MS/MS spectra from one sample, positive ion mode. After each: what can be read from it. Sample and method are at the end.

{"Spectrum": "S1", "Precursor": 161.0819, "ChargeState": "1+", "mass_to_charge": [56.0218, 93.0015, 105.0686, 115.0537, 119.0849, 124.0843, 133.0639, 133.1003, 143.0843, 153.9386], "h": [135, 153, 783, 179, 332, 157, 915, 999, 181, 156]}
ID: Tentative composition C8H9N4+. This scan alone may not settle the call. It comes off at 0.6 min.

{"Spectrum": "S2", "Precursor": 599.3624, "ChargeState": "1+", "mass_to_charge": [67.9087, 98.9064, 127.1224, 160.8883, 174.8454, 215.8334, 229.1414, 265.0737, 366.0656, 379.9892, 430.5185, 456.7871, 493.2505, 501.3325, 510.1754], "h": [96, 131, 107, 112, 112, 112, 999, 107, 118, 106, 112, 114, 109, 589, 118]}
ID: Tentative composition C28H55O13+. This scan alone may not settle the call. It comes off at 6.5 min.

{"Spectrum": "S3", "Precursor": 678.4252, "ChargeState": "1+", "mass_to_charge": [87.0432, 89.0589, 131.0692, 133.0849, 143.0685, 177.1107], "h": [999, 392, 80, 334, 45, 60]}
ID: Ion C30H64NO15+, likely [M+NH4]+ of C30H60O15; structure open. It comes off at 4.9 min.
Structure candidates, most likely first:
  C=COCCOCCOCCOCCOCCOCCOCCOCCOCCOCCOCCOCCOCCOCCO as [M+NH4]+ (0.17)
  CCOCCOCCOCCOCCOCCOCCOCCOCCOCCOCCOCCOCCOCCOC(C)=O as [M+NH4]+ (in silico) (0.11)
  NCCOCCOCCOCCOCCOCCOCCOCCOCCOCCOCCOCCOCCOCCOCCO as [M+H]+ (0.08)
  CC(C)(C)OC(=O)COCCOCCOCCOCCOCCOCCOCCOCCOCCOCCOCCOCCO as [M+NH4]+ (0.03)
  not listed (0.61)
Fragment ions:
  87.0432: C4H7O2+
  89.0589: C4H9O2+
  131.0692: C6H11O3+
  133.0849: C6H13O3+
  143.0685: C7H11O3+
  177.1107: C8H17O4+

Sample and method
Source given for the study: environmental samples
MS platform: LTQ Orbitrap Elite
This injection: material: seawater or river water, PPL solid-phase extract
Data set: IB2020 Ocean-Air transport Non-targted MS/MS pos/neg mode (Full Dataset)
